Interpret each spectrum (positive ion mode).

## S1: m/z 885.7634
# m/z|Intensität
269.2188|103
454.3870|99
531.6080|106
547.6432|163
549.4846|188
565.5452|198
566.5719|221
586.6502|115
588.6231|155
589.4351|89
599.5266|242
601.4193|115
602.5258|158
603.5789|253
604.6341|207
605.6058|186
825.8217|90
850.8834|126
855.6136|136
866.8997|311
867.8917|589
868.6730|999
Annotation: Tentative composition C55H101N2O6+. Another ion of the same compound would help confirm this. Retention time: 1605 s.

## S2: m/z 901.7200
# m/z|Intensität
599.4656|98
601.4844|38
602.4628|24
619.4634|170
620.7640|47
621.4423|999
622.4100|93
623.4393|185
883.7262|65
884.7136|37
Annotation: Ion formula C57H98NaO6+; adduct and structure open. This scan alone may not settle the call. Some main peaks are unassigned, so the spectrum may be mixed. Retention time: 1610 s.

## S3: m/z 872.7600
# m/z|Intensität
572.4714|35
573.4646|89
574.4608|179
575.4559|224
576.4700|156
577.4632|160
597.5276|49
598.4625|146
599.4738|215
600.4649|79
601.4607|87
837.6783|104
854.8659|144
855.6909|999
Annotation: Ion formula C55H100NO6+; adduct and structure open. What was isolated is the M+2 isotope of that ion. Retention time: 1612 s.

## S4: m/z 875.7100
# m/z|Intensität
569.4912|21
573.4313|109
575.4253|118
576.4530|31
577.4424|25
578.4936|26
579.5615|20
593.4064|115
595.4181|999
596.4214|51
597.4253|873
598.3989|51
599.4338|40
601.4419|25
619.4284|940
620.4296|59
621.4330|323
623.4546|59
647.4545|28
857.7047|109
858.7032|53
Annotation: Ion formula C55H96NaO6+; adduct and structure open. This scan alone may not settle the call. Retention time: 1612 s.

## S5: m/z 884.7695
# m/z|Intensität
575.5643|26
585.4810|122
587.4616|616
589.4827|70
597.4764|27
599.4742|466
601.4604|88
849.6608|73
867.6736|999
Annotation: Tentative composition C56H102NO6+. Some main peaks are unassigned, so the spectrum may be mixed. Retention time: 1621 s.

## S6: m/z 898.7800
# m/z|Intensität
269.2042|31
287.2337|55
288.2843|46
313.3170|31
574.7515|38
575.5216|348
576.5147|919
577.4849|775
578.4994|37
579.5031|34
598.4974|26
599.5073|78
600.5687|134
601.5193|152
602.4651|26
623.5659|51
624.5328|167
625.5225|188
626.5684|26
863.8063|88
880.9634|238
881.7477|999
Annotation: Ion formula C57H104NO6+; adduct and structure open. This scan alone may not settle the call. Retention time: 1627 s.

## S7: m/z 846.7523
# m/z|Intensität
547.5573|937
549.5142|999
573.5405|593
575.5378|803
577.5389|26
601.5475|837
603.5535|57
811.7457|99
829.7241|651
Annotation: Ion formula C53H100NO6+; adduct and structure open. This scan alone may not settle the call. Retention time: 1628 s.

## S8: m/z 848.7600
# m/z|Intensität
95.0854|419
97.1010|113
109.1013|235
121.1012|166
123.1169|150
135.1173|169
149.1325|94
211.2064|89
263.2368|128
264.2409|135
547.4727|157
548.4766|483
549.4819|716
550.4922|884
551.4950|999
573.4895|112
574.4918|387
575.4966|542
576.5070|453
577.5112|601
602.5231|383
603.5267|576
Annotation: Ion formula C53H100NO6+; adduct and structure open. What was isolated is the M+2 isotope of that ion. Retention time: 1630 s.

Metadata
Sample origin: Homo sapiens
Instrument: LTQ Velos ETD
Method: LC-MS/MS lipidomics, positive mode
Material: blood plasma
Clinical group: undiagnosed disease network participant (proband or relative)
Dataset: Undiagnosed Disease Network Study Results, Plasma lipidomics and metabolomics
